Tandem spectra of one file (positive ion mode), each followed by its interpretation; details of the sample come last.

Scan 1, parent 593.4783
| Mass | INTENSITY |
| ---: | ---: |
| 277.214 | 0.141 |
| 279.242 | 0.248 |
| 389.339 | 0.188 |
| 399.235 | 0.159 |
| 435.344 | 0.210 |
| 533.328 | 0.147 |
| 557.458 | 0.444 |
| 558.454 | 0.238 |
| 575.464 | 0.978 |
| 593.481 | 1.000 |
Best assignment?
The ion is C36H65O6+. A better scan would help confirm this. RT = 2.0 min

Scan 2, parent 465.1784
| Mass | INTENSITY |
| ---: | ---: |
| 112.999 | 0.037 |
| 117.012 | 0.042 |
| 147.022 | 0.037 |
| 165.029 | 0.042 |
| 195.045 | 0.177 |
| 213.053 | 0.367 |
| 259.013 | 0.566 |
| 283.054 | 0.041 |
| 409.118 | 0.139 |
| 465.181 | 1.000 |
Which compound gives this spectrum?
Precursor loses C4H8 to 409.118. Formula candidates: C21H29N4O6S+, score 0.20. RT = 2.0 min

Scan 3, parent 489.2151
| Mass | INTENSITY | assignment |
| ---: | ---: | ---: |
| 117.012 | 0.021 |  |
| 147.020 | 0.156 |  |
| 175.017 | 0.032 |  |
| 241.062 | 0.033 |  |
| 244.997 | 0.022 |  |
| 321.029 | 0.443 | C11H15O7P2+ |
| 377.092 | 1.000 | C15H23O7P2+ |
| 433.155 | 0.469 | C19H31O7P2+ loss of C4H8 |
| 489.216 | 0.514 | precursor |
What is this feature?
Tentative composition C23H39O7P2+. This ion alone may not settle the call. RT = 2.1 min

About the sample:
Organism listed for the study: Homo sapiens/Rattus norvegicus
Study design: Plasma from obese breast cancer survivors in a clinical weight loss study (low carbohydrate or low fat diet) was profiled by LC-MS, alongside rat plasma and mammary fat pad tissue from a parallel weight loss model.
Method: QTOF positive mode
Study: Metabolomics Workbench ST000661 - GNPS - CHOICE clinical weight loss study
